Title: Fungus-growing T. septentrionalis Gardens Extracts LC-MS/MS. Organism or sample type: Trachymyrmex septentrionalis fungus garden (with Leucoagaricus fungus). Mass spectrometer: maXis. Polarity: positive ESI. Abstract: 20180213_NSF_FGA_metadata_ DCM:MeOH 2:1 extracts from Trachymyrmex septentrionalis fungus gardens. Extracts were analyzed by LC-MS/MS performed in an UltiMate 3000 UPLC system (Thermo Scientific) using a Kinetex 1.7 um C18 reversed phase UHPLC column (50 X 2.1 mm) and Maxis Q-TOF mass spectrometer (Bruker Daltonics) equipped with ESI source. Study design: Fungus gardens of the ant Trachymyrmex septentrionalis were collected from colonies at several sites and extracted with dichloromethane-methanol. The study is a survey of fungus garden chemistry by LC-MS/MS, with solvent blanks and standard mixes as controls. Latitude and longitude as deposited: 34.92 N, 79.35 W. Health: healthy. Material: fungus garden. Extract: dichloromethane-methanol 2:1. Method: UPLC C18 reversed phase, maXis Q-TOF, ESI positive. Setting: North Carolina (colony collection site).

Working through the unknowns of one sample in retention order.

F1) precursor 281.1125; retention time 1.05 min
120.077 100
120.100 24
189.097 15
121.082 15
279.139 9
103.051 9 C3H7N2O2+
240.916 8
163.101 8
174.091 8 C11H12NO+
235.102 8
124.007 7
146.980 7
216.100 7
219.088 7
166.086 7 C9H12NO2+
234.055 6
144.079 5
160.020 5
236.117 5
201.038 5
Assignment: Ion C13H17N2O5+, likely [M+H]+ of C13H16N2O5; structure open. Likely class: Carboxylic acids and derivatives. This scan alone may not settle the call. Estimated probability 0.89.
Ranked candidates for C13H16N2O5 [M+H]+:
  0.11 H-phe-asp-oh, NC(Cc1ccccc1)C(=O)NC(CC(=O)O)C(=O)O
  0.10 Asp-Phe, NC(CC(=O)O)C(=O)NC(Cc1ccccc1)C(=O)O
  0.06 beta-aspartyl-phenylalanine, NC(CC(=O)NC(Cc1ccccc1)C(=O)O)C(=O)O
  0.73 none of these

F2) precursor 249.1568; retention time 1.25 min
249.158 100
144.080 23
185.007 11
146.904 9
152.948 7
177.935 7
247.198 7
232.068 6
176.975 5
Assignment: Tentative composition C12H22N2NaO2+.

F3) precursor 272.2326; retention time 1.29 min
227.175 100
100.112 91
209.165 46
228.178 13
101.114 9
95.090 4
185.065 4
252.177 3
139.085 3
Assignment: Mass differences fit C2H7N to 227.175. Low-mass fragments fit 100.112 C6H14N+. Formula candidates: C14H30N3O2+ (54% of fragment height). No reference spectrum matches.

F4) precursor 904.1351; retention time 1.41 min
644.007 100
283.112 37
644.984 18
464.062 17
677.944 15
329.878 15
183.150 13 C10H19N2O+
285.102 12
399.084 12
567.085 12
623.025 11
450.965 11
282.203 10
648.918 10
698.811 10
478.971 9
644.301 9
554.969 9
285.177 8
788.955 8
693.900 8 C11H12N7NaO19P3S+
717.496 8
Assignment: Tentative composition C26H42N7NaO19P3S+. Estimated probability 0.42.

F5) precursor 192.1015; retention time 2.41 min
192.101 100 C11H14NO2+ precursor
150.091 39 C9H12NO+ (C2H2O lost)
134.059 26
149.083 21 C9H11NO+•
107.072 12 C7H9N+•
108.081 10 C7H10N+ (C4H4O2 lost)
135.065 7
174.093 6
106.064 6 C7H8N+ (C4H6O2 lost)
151.092 4
132.076 4
107.049 3 C7H7O+ (C4H7NO lost)
105.071 3
149.111 2
173.966 2
117.059 2
181.073 2
159.083 2
133.062 2
165.074 2
122.094 2
148.074 2
Assignment: Tentative composition C11H14NO2+. This scan alone may not settle the call. Estimated probability 0.90.

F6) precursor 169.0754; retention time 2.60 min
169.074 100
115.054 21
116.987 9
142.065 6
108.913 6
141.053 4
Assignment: Mass differences fit HCN to 142.065. Low-mass fragments fit 115.054 C9H7+. No confident formula. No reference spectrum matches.

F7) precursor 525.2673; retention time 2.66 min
244.127 100 C8H16N6O3+•
147.075 30
227.101 16
245.129 15
130.050 10 C5H8NO3+
226.119 5 C10H16N3O3+
148.078 4
244.094 4
351.209 3
Assignment: Ion C23H37N6O8+, likely [M+H]+ of C23H36N6O8; structure open. Likely class: Polypeptides. Estimated probability 0.87.
Ranked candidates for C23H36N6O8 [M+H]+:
  0.06 CC(C)CC(NC(=O)CNC(=O)C1CCC(=O)N1)C(=O)N1CCCC1C(=O)NC(CCC(N)=O)C(=O)O (in silico)
  0.04 CCC(C)C(NC(=O)CNC(=O)C1CCC(=O)N1)C(=O)N1CCCC1C(=O)NC(CCC(N)=O)C(=O)O (in silico)
  0.90 none of these

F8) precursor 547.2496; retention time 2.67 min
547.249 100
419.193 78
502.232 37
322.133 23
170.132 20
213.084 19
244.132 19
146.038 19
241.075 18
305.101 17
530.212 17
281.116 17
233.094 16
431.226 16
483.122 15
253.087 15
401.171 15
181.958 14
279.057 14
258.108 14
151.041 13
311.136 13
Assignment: Ion C23H36N6NaO8+, likely [M+Na]+ of C23H36N6O8; structure open. Likely class: Polypeptides. This ion alone may not settle the call. Estimated probability 0.84.

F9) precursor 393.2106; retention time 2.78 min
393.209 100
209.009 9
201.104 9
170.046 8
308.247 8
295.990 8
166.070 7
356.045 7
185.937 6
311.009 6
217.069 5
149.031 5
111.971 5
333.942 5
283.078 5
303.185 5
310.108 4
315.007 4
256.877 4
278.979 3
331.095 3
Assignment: Tentative composition C16H34NaO9+. This ion alone may not settle the call.

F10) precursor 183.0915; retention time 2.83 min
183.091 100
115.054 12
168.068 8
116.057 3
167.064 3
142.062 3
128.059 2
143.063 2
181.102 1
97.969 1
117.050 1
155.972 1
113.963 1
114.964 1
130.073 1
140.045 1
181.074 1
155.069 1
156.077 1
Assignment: Formula candidates: C12H11N2+ (25% of fragment height). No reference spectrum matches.

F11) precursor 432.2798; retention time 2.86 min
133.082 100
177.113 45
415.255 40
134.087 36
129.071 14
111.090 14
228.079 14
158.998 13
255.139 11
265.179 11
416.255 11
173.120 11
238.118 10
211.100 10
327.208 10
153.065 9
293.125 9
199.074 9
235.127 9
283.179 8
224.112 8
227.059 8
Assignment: Mass differences fit NH3 to 415.255. Low-mass fragments fit 129.071 C10H9+. No confident formula. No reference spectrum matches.

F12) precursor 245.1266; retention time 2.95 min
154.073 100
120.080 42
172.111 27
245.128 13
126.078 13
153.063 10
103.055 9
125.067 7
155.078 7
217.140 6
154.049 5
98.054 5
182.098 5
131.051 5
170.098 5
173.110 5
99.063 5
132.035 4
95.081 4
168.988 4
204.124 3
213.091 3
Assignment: Low-mass fragments fit 103.055 C8H7+. Formula candidates: C14H17N2O2+ (38% of fragment height). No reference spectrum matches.

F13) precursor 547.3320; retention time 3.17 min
133.085 100 C6H13O3+
177.110 19
114.056 12
117.088 12
239.104 12
186.073 12
117.073 11
281.149 10
516.085 9
391.975 9
241.849 9
131.069 9 C6H11O3+
403.988 9
411.113 9
159.097 9
261.102 8
256.108 8
266.125 8
460.278 8
135.096 8
232.098 8
351.135 8
Assignment: Tentative composition C24H51O13+. This ion alone may not settle the call. Estimated probability 0.85.

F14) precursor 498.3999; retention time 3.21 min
453.343 100 C23H49O8+ (C2H7N lost)
435.332 41 C23H47O7+ (C2H9NO lost)
210.148 35 C12H20NO2+
454.347 35
209.164 26
100.110 12
336.227 12
226.192 10
326.285 9
436.331 8
182.153 7 C11H20NO+
211.150 6
455.348 4
335.245 4
183.155 4
417.332 3
227.174 3
327.293 3
Assignment: Tentative composition C25H56NO8+. The call may need more than this one scan. Estimated probability 0.67.

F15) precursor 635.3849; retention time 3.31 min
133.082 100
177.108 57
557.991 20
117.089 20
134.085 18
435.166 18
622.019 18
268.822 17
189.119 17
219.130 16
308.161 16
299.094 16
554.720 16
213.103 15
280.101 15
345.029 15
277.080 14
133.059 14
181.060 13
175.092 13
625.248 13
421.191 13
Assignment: Tentative composition C28H59O15+. This ion alone may not settle the call. Some main peaks are unassigned, so the spectrum may be mixed.

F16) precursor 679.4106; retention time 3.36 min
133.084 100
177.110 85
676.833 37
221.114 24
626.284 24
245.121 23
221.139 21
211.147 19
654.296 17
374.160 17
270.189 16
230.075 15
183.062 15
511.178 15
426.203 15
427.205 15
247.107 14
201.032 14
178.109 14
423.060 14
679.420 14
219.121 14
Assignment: Tentative composition C30H63O16+. This ion alone may not settle the call. Some main peaks are unassigned, so the spectrum may be mixed.

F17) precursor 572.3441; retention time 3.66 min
473.278 100 C25H37N4O5+ (C5H9NO lost)
169.133 55
279.169 37
197.130 37 C10H17N2O2+
474.281 31
376.223 28 C20H30N3O4+
217.135 27 C13H17N2O+
245.131 23 C14H17N2O2+
377.215 10 C28H27N+•
218.136 10
360.193 10 C19H26N3O4+
167.117 9 C9H15N2O+
120.081 9 C8H10N+
198.133 8
475.284 6
126.061 6
342.185 6
170.134 6
246.145 5 C10H20N3O4+
195.113 5 C10H15N2O2+
361.197 4
294.182 4 C15H24N3O3+
Assignment: Tentatively CC(C)CC(NC(=O)C(Cc1ccccc1)NC(=O)C1CCCN1C(=O)C1CCCN1C(=O)C(N)C(C)C)C(=O)O or a related isomer (C30H45N5O6, [M+H]+). Likely class: Polypeptides. Estimated probability 0.52.
Ranked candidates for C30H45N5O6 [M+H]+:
  0.30 CC(C)CC(NC(=O)C(Cc1ccccc1)NC(=O)C1CCCN1C(=O)C1CCCN1C(=O)C(N)C(C)C)C(=O)O
  0.03 CCC(C)C(NC(=O)C(Cc1ccccc1)NC(=O)C1CCCN1C(=O)C1CCCN1C(=O)C(N)C(C)C)C(=O)O (in silico)
  0.67 none of these

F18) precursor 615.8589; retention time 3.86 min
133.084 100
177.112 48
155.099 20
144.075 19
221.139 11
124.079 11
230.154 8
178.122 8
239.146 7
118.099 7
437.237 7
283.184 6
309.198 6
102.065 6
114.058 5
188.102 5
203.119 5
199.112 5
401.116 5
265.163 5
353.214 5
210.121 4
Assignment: Low-mass fragments fit 118.099 C4H12N3O+, 102.065 C3H8N3O+. No confident formula. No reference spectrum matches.

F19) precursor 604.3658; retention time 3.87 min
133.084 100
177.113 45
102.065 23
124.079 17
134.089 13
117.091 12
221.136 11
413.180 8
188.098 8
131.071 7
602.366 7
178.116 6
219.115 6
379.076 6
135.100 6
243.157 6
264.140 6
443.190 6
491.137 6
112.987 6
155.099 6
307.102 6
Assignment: Low-mass fragments fit 102.065 C3H8N3O+. No confident formula. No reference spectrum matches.

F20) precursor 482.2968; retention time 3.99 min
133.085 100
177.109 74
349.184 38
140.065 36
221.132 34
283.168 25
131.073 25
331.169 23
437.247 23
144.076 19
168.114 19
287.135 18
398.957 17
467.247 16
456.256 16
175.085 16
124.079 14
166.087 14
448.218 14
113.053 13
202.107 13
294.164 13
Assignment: Low-mass fragments fit 144.076 C5H10N3O2+. No confident formula. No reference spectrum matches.

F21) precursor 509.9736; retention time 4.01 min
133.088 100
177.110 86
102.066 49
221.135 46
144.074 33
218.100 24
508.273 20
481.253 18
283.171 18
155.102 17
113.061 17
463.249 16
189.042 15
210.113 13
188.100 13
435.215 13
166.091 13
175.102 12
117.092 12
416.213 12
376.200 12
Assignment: Low-mass fragments fit 117.092 C6H13O2+, 113.061 C6H9O2+. No confident formula. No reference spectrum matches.

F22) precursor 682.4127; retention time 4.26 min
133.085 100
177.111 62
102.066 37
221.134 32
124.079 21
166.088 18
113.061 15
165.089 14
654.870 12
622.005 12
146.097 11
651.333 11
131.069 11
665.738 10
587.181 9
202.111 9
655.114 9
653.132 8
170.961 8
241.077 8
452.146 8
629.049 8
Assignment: Low-mass fragments fit 166.088 C9H12NO2+, 146.097 C10H12N+, 113.061 C6H9O2+. No confident formula. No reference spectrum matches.
